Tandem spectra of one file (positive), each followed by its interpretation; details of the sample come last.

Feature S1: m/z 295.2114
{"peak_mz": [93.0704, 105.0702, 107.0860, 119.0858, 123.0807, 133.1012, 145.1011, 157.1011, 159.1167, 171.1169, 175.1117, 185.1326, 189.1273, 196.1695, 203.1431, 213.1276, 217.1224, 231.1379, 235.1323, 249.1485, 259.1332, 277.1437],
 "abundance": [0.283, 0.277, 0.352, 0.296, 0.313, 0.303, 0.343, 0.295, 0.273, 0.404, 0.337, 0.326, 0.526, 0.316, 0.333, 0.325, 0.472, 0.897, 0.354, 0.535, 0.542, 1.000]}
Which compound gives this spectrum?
Ion formula C14H31O6+; adduct and structure open. This scan alone may not settle the call. Some main peaks are unassigned, so the spectrum may be mixed. It comes off at 5.9 min.

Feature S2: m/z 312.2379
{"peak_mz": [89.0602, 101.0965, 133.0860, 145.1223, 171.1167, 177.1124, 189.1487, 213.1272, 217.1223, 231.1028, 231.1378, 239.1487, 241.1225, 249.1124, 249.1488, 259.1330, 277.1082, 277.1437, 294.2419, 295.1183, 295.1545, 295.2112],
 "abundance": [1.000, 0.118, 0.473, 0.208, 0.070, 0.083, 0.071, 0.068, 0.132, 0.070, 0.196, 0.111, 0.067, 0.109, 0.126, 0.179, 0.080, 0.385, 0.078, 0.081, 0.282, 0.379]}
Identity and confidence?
Tentatively 2-[2-[2-[2-(2-butoxyethoxy)ethoxy]ethoxy]ethoxy]ethanol, CCCCOCCOCCOCCOCCOCCO (C14H30O6, [M+NH4]+). Class: Organooxygen compounds. It comes off at 5.9 min.
Peak assignments: 89.0602 C4H9O2+; 101.0965 C6H13O+; 133.0860 C6H13O3+; 145.1223 C8H17O2+; 171.1167 C13H15+; 239.1487 C10H23O6+ (loss of C4H11N); 295.2112 C14H31O6+ (loss of NH3)
Ranked candidates for C14H30O6 [M+NH4]+: 2-[2-[2-[2-(2-butoxyethoxy)ethoxy]ethoxy]ethoxy]ethanol, CCCCOCCOCCOCCOCCOCCO 62%; none of these 38%

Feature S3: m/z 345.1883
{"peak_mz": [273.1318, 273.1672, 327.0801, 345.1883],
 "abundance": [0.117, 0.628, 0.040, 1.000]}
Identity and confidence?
Tentative composition C15H30NaO7+. This ion alone may not settle the call. It comes off at 5.5 min.
Peak assignments: 273.1318 C11H22NaO6+ (loss of C4H8O); 273.1672 C12H26NaO5+ (loss of C3H4O2); 345.1883 C15H30NaO7+ precursor

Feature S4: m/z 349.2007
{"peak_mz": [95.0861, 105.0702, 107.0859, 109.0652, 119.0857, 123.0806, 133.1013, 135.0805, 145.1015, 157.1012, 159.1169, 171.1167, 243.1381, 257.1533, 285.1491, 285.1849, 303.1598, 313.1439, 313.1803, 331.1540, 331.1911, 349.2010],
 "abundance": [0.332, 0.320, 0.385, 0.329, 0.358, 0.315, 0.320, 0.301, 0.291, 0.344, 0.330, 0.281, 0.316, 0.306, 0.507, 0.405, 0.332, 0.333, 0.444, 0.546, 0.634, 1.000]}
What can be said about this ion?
Ion C20H29O5+, likely [M+H]+ of C20H28O5; structure open. It comes off at 6.2 min.
Peak assignments: 95.0861 C7H11+; 105.0702 C8H9+; 107.0859 C8H11+; 109.0652 C7H9O+; 119.0857 C9H11+; 123.0806 C8H11O+; 133.1013 C10H13+; 135.0805 C9H11O+; 145.1015 C11H13+; 157.1012 C12H13+; 159.1169 C12H15+; 171.1167 C13H15+; 243.1381 C16H19O2+; 257.1533 C17H21O2+ (loss of C3H8O3); 285.1491 C18H21O3+ (loss of C2H8O2); 285.1849 C19H25O2+ (loss of CH2O2 + H2O); 303.1598 C18H23O4+ (loss of C2H6O); 313.1803 C20H25O3+ (loss of 2 H2O); 331.1911 C20H27O4+ (loss of H2O); 349.2010 C20H29O5+ precursor

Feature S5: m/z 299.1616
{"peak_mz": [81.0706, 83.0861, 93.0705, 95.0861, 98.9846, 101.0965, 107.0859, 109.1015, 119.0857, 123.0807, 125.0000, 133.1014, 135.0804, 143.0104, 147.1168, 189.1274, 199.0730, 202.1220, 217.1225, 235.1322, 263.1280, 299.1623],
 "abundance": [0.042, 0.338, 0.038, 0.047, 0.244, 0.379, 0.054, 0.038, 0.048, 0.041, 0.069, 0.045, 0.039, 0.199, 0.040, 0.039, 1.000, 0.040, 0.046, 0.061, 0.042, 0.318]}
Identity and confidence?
Tentatively Bis(2-butoxyethyl) hydrogen phosphate, CCCCOCCOP(=O)(O)OCCOCCCC (C12H27O6P, [M+H]+). It comes off at 6.1 min.
Peak assignments: 81.0706 C6H9+; 83.0861 C6H11+; 95.0861 C7H11+; 98.9846 H4O4P+; 101.0965 C6H13O+; 107.0859 C8H11+; 119.0857 C9H11+; 123.0807 C8H11O+; 125.0000 C2H6O4P+; 133.1014 C10H13+; 143.0104 C2H8O5P+; 147.1168 C11H15+; 199.0730 C6H16O5P+; 299.1623 C12H28O6P+ precursor
Ranked candidates for C12H27O6P [M+H]+: Bis(2-butoxyethyl) hydrogen phosphate, CCCCOCCOP(=O)(O)OCCOCCCC 61%; none of these 39%

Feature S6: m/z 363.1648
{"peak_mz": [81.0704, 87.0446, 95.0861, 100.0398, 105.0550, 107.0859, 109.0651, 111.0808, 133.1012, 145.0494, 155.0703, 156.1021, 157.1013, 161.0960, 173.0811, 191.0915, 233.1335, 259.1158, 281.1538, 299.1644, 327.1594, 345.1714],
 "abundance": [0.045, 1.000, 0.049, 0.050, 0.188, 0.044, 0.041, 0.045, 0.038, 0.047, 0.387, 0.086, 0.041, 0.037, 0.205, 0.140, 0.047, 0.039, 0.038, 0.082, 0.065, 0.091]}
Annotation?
Tentatively CC(O)CC(=O)OC(C)CC(=O)OC(C)CC(=O)OC(C)CC(=O)O (C16H26O9, [M+H]+). It comes off at 6.2 min.
Peak assignments: 81.0704 C6H9+; 87.0446 C4H7O2+; 95.0861 C7H11+; 105.0550 C4H9O3+; 107.0859 C8H11+; 109.0651 C7H9O+; 111.0808 C7H11O+; 145.0494 C6H9O4+; 155.0703 C8H11O3+; 157.1013 C12H13+; 173.0811 C8H13O4+; 191.0915 C8H15O5+
Ranked candidates for C16H26O9 [M+H]+: CC(O)CC(=O)OC(C)CC(=O)OC(C)CC(=O)OC(C)CC(=O)O 59%; none of these 41%

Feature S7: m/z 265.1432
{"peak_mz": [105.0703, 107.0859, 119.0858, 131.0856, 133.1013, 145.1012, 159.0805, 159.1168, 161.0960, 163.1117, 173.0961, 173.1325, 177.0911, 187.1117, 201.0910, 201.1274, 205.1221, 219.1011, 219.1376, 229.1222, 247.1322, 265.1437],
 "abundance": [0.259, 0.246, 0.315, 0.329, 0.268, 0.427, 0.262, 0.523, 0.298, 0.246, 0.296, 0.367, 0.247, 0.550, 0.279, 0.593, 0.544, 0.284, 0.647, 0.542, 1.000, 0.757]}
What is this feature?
Ion C15H21O4+, likely [M+H]+ of C15H20O4; structure open. It comes off at 5.6 min.
Peak assignments: 105.0703 C8H9+; 107.0859 C8H11+; 119.0858 C9H11+; 131.0856 C10H11+; 133.1013 C10H13+; 145.1012 C11H13+; 159.0805 C11H11O+; 159.1168 C12H15+; 161.0960 C11H13O+; 163.1117 C11H15O+; 173.0961 C12H13O+ (loss of C3H8O3); 173.1325 C13H17+ (loss of C2H4O4); 177.0911 C11H13O2+ (loss of C4H8O2); 187.1117 C13H15O+ (loss of C2H6O3); 201.0910 C13H13O2+ (loss of C2H8O2); 201.1274 C14H17O+ (loss of CH2O2 + H2O); 205.1221 C13H17O2+ (loss of C2H4O2); 219.1011 C13H15O3+ (loss of C2H6O); 219.1376 C14H19O2+ (loss of CH2O2); 229.1222 C15H17O2+ (loss of 2 H2O); 265.1437 C15H21O4+ precursor
Ranked candidates: Burrodin, C=C1C(=O)OC2CC(C)C3C(O)CC(=O)C3(C)CC12 as [M+H]+ 32%; artemisinin, CC1CCC2C(C)C(=O)OC3OC4(C)CCC1C32OO4 as [M+H-H2O]+ 8%; none of these 60%

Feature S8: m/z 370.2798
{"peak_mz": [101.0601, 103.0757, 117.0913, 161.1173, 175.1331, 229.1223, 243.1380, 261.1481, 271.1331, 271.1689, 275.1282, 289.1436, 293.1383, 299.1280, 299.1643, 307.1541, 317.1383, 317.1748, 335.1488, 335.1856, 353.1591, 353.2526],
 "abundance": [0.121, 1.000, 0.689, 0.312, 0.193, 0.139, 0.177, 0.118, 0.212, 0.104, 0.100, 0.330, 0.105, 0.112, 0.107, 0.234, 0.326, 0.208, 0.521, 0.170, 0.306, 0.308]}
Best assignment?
Ion C17H40NO7+, likely [M+NH4]+ of C17H36O7; structure open. Some main peaks are unassigned, so the spectrum may be mixed. It comes off at 5.7 min.

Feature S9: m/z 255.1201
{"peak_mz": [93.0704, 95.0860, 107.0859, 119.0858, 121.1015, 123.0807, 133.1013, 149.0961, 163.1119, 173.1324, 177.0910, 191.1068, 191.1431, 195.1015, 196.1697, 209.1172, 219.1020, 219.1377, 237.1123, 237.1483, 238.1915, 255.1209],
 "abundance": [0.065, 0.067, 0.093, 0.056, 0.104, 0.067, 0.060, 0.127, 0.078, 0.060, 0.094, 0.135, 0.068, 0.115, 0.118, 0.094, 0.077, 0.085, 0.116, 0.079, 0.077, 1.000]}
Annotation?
Tentative composition C11H20NaO5+. This scan alone may not settle the call. It comes off at 5.7 min.
Peak assignments: 93.0704 C7H9+; 95.0860 C7H11+; 107.0859 C8H11+; 119.0858 C9H11+; 121.1015 C9H13+; 123.0807 C8H11O+; 133.1013 C10H13+; 149.0961 C10H13O+; 163.1119 C11H15O+ (loss of H5NaO4); 177.0910 C11H13O2+ (loss of H7NaO3); 195.1015 C11H15O3+ (loss of H5NaO2); 255.1209 C11H20NaO5+ precursor

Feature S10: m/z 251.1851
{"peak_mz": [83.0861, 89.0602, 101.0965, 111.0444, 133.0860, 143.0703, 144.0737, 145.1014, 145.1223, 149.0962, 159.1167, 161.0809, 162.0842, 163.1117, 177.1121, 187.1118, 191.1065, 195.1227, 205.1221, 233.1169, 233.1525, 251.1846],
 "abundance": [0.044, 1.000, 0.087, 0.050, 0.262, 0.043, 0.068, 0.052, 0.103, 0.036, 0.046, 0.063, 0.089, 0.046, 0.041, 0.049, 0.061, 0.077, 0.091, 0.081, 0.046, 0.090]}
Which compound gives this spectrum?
[M+H]+ of C12H26O5; a weak lead is Tetraethyleneglycol monobutyl ether, CCCCOCCOCCOCCOCCO or something close to it. It comes off at 5.6 min.
Peak assignments: 83.0861 C6H11+; 89.0602 C4H9O2+; 101.0965 C6H13O+; 111.0444 C6H7O2+; 133.0860 C6H13O3+; 145.1223 C8H17O2+; 163.1117 C11H15O+ (loss of CH12O4); 177.1121 C8H17O4+ (loss of C4H10O); 195.1227 C8H19O5+ (loss of C4H8); 251.1846 C12H27O5+ precursor
Ranked candidates for C12H26O5 [M+H]+: Tetraethyleneglycol monobutyl ether, CCCCOCCOCCOCCOCCO 41%; none of these 59%

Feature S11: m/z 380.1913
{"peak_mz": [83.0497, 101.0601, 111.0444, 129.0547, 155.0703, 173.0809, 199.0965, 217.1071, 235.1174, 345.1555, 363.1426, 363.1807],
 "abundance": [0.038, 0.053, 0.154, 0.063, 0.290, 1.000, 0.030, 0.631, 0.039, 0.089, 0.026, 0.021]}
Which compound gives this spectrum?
[M+NH4]+ of C16H26O9, probably O=C(O)CCCCC(=O)OCCOCCOC(=O)CCCCC(=O)O. Class: Carboxylic acids and derivatives. It comes off at 5.6 min.
Peak assignments: 101.0601 C5H9O2+; 111.0444 C6H7O2+; 129.0547 C6H9O3+; 155.0703 C8H11O3+; 173.0809 C8H13O4+; 217.1071 C10H17O5+; 345.1555 C16H25O8+ (loss of H2O + NH3)
Ranked candidates for C16H26O9 [M+NH4]+: O=C(O)CCCCC(=O)OCCOCCOC(=O)CCCCC(=O)O 78%; none of these 22%

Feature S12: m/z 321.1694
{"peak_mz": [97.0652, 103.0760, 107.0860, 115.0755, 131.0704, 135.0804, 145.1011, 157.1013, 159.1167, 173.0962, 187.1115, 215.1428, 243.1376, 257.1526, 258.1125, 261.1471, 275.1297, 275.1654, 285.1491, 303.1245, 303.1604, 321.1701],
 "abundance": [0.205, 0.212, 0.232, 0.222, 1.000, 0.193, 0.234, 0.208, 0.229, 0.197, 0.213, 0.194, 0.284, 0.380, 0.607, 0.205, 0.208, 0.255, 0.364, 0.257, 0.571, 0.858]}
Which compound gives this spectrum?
Ion C18H25O5+, likely [M+H]+ of C18H24O5; structure open. It comes off at 5.7 min.
Peak assignments: 97.0652 C6H9O+; 103.0760 C5H11O2+; 107.0860 C8H11+; 115.0755 C6H11O2+; 131.0704 C6H11O3+; 135.0804 C9H11O+; 145.1011 C11H13+; 157.1013 C12H13+; 159.1167 C12H15+; 173.0962 C12H13O+; 187.1115 C13H15O+; 215.1428 C15H19O+; 243.1376 C16H19O2+ (loss of C2H6O3); 275.1654 C17H23O3+ (loss of CH2O2); 285.1491 C18H21O3+ (loss of 2 H2O); 303.1604 C18H23O4+ (loss of H2O); 321.1701 C18H25O5+ precursor
Ranked candidates for C18H24O5 [M+H]+: CC12CC(=O)C3C(CCC(=O)C3(C)CCC(=O)O)C1CCC2=O 15%; none of these 85%

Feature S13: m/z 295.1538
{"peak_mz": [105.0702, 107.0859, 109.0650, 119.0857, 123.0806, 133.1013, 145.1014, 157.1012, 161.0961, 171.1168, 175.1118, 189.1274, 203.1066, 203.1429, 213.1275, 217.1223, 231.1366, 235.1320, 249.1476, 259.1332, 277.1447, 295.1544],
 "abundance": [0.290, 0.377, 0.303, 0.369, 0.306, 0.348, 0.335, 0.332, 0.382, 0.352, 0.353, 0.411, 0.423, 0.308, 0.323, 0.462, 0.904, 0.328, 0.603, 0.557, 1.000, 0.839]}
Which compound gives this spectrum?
Ion C16H23O5+, likely [M+H]+ of C16H22O5; structure open. It comes off at 5.5 min.
Peak assignments: 105.0702 C8H9+; 107.0859 C8H11+; 109.0650 C7H9O+; 119.0857 C9H11+; 123.0806 C8H11O+; 133.1013 C10H13+; 145.1014 C11H13+; 157.1012 C12H13+; 161.0961 C11H13O+; 171.1168 C13H15+; 175.1118 C12H15O+; 189.1274 C13H17O+; 203.1066 C13H15O2+ (loss of C3H8O3); 203.1429 C14H19O+ (loss of C2H4O4); 213.1275 C15H17O+ (loss of CH6O4); 217.1223 C14H17O2+ (loss of C2H6O3); 259.1332 C16H19O3+ (loss of 2 H2O); 277.1447 C16H21O4+ (loss of H2O); 295.1544 C16H23O5+ precursor
Ranked candidates for C16H22O5 [M+H]+: CC1=C(C=O)OC2OC3(C)CCC4C(C)CCC1C24OO3 12%; CC=C1C(=O)OC2OC3(C)CCC4C(C)CCC1C24OO3 3%; none of these 85%

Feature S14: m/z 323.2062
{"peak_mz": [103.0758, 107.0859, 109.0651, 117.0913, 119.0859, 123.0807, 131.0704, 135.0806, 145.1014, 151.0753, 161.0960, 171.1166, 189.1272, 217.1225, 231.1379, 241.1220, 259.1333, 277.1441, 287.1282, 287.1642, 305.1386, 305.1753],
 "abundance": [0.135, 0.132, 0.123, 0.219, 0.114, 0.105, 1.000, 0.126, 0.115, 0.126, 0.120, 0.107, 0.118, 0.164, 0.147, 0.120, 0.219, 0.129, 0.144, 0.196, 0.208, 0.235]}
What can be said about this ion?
Tentative composition C15H31O7+. It comes off at 5.8 min.
Peak assignments: 103.0758 C5H11O2+; 107.0859 C8H11+; 109.0651 C7H9O+; 117.0913 C6H13O2+; 119.0859 C9H11+; 123.0807 C8H11O+; 131.0704 C6H11O3+; 135.0806 C9H11O+; 145.1014 C11H13+; 151.0753 C9H11O2+; 161.0960 C11H13O+; 171.1166 C13H15+; 189.1272 C13H17O+

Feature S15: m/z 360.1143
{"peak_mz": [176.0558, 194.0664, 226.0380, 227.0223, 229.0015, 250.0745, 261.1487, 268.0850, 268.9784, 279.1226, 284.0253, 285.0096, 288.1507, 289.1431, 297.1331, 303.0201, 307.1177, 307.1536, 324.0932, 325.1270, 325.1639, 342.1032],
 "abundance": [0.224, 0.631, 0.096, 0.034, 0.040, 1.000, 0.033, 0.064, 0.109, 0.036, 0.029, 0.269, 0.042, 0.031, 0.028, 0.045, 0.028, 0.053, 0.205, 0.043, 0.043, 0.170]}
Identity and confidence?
Mass differences fit 2 H2O to 324.0932. Tentative formulas, best first: C12H26NO7S2+, score 0.71. Top candidate: [M+H]+ of C12H25NO7S2. Under C12H26NO7S2+: main product ions: 324.0932 C12H22NO5S2+, 268.0850 C9H18NO6S+, 250.0745 C9H16NO5S+, 226.0380 C6H12NO6S+. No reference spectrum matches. It comes off at 5.4 min.

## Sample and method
Source given for the study: environmental samples
Instrument: Q Exactive
Sample: material: seawater dissolved organic matter; extract: solid phase extraction (PPL), methanol elution; depth (m): 11; method: C18 reverse phase, Q Exactive; setting: nearshore
Study: DOM samples from Aruba 2019
